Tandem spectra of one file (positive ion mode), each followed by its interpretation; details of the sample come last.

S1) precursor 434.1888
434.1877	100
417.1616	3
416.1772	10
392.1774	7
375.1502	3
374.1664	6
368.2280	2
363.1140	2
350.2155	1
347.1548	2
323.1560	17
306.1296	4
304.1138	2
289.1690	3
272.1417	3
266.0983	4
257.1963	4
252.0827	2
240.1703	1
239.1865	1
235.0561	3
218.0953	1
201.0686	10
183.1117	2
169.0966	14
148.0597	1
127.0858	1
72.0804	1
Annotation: Likely formula C17H31N5O4S2 ([M+H]+, ion C17H32N5O4S2+). Confidence 0.82. tR 1.0 min.

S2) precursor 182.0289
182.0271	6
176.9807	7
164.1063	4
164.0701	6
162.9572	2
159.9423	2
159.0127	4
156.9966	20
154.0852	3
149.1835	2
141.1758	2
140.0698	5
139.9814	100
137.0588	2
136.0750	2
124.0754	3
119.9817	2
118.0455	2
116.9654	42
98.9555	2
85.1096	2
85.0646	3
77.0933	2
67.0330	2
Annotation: Reads as inorganic or metal-containing ion. Confidence 0.80. tR 1.2 min.

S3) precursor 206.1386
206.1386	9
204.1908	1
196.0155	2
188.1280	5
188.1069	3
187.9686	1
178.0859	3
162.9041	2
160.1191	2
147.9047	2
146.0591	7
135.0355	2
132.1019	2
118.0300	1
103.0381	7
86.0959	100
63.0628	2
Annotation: Ion formula probably C9H20NO4+. This scan alone may not settle the call. Confidence 0.77. tR 1.0 min.

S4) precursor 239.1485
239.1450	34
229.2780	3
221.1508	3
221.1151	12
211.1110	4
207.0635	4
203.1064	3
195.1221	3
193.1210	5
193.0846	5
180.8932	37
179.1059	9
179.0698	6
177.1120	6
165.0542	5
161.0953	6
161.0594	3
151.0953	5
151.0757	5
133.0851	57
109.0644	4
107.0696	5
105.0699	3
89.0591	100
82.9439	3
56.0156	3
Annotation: [M+H]+ of C10H22O6; a weak lead is pentaethylene glycol, OCCOCCOCCOCCOCCO or something close to it. This scan alone may not settle the call. Confidence 0.54. tR 0.7 min.
Possible structures for C10H22O6 [M+H]+ (probability): pentaethylene glycol, OCCOCCOCCOCCOCCO (39%); not listed (61%)

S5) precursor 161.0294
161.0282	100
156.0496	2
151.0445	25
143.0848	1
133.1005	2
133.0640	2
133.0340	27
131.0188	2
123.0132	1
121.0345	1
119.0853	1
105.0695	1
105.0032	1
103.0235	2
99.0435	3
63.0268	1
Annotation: Likely magnesium adduct ion: MgC4H9O5+. This scan alone may not settle the call. Confidence 0.92. tR 0.7 min.

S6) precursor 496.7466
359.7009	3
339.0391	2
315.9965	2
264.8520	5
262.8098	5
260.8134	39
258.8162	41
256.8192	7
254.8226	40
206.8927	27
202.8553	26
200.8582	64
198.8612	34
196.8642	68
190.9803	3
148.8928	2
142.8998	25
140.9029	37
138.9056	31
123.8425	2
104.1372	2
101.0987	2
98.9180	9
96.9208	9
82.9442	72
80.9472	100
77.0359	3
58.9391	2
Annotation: Reads as inorganic or metal-containing ion. Confidence 0.80. tR 0.6 min.

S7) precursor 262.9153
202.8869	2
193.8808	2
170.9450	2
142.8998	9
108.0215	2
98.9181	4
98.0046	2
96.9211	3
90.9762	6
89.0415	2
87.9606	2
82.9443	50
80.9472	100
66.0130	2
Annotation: Reads as inorganic or metal-containing ion. Confidence 0.80. tR 0.6 min.

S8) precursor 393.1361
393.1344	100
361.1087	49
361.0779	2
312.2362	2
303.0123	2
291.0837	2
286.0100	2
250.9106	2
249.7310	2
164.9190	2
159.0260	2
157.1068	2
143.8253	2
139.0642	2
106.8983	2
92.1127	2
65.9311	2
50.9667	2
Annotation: Likely formula C14H26O11 ([M+Na]+, ion C14H26NaO11+). This scan alone may not settle the call. Confidence 0.79. tR 0.9 min.
Possible structures for C14H26O11 [M+Na]+ (probability): Cellulose, microcrystalline, COC1OC(CO)C(OC2OC(CO)C(OC)C(O)C2O)C(O)C1O (27%); 4-Gal-A-gal-dma, COC(OC)C(O)C1OCC(O)C1OC1OC(CO)C(O)C(O)C1O (4%); COC1OC(CO)C(OC2OC(CCO)C(O)C(O)C2O)C(O)C1O (4%); not listed (65%)

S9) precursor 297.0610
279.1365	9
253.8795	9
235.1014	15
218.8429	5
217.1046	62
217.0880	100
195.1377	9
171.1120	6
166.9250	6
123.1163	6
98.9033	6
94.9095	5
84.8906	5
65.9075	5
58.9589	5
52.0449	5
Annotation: No annotation. tR 1.1 min.

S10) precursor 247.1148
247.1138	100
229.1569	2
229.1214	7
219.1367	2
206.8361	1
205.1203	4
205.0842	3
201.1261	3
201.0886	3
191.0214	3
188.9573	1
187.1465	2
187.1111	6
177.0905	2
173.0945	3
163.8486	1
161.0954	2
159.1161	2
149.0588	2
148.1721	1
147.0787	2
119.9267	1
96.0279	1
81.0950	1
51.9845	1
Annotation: The ion is C9H20NaO6+. Another ion of the same compound would help confirm this. tR 1.1 min.

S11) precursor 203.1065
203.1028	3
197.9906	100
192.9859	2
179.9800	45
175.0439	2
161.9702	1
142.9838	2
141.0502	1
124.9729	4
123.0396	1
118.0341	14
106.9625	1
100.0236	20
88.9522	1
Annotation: The ion is C13H15O2+. This scan alone may not settle the call. Much of the strong signal is not assigned to this ion. tR 0.6 min.

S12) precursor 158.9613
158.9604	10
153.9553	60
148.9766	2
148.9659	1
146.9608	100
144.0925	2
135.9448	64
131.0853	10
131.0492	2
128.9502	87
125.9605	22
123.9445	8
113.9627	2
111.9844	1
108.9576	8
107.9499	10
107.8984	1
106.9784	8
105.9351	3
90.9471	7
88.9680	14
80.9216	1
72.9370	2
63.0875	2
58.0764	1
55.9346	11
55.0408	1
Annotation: Reads as inorganic or metal-containing ion. Confidence 0.80. tR 1.0 min.

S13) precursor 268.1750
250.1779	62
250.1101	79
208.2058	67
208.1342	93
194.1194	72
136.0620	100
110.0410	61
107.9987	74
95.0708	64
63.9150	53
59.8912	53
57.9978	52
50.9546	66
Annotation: Ion formula probably C11H26NO6+. The call may need more than this one scan. tR 1.3 min.

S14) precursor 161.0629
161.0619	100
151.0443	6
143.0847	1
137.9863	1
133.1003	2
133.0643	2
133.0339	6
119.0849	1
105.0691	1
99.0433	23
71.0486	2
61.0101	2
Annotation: Ion formula probably C7H13O2S+. This scan alone may not settle the call. Confidence 0.83. tR 0.8 min.
Possible structures for C7H13O2S [M]+ (probability): [(E)-4-methoxy-4-oxobut-2-enyl]-dimethylsulfanium, COC(=O)C=CC[S+](C)C (7%); C=C(C[S+](C)C)C(=O)OC (in silico) (4%); CC(=O)C(=O)CC[S+](C)C (in silico) (3%); not listed (86%)

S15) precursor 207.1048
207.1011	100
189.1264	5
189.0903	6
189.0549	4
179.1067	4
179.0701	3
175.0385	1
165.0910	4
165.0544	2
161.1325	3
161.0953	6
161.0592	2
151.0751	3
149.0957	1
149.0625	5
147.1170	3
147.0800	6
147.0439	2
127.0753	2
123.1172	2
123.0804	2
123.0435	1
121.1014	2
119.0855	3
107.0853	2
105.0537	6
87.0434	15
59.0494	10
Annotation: Small ions: 105.0537 C4H9O3+, 87.0434 C4H7O2+, 59.0494 C3H7O+. tR 0.9 min.

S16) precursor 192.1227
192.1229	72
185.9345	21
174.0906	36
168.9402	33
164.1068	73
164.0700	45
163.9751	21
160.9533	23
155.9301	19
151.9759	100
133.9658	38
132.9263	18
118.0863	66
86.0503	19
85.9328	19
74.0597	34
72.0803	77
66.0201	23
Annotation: The ion is C8H18NO4+. This scan alone may not settle the call. tR 0.8 min.

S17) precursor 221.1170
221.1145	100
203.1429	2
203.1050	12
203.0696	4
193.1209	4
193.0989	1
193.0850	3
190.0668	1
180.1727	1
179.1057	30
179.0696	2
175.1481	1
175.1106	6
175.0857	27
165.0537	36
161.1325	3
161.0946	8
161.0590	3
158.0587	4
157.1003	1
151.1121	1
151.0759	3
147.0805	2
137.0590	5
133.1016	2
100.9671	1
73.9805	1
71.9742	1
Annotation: Precursor loses H2O to 203.1050, C2H2O to 179.1057, C4H8 to 165.0537, C2H4O2 to 161.0946. tR 1.3 min.

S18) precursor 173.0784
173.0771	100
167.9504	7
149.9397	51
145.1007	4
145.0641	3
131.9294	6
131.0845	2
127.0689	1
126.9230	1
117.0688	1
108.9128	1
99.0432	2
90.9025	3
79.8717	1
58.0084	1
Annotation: Ion formula probably C6H14NaO4+. tR 1.0 min.

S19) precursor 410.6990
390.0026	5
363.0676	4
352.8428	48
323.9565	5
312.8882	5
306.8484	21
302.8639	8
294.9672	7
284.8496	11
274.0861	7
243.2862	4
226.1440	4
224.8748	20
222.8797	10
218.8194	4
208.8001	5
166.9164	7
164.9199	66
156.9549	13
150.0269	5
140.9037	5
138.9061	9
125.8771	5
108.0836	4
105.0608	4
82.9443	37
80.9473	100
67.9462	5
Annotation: Reads as inorganic or metal-containing ion. Confidence 0.80. tR 0.6 min.

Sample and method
Source given for the study: environmental samples
Instrument: LTQ Orbitrap Elite
This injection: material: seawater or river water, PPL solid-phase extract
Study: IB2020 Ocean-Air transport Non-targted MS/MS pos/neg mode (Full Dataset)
